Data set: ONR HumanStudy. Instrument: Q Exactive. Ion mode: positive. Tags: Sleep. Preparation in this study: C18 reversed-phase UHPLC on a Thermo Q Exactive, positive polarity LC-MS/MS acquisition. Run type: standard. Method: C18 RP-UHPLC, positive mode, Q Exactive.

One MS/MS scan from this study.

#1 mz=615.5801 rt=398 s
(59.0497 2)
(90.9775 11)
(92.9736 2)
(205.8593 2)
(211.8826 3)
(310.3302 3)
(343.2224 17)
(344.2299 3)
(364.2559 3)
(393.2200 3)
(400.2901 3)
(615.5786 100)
Best ion formula, uncertain: C38H76N2NaO2+. This ion alone may not settle the call.
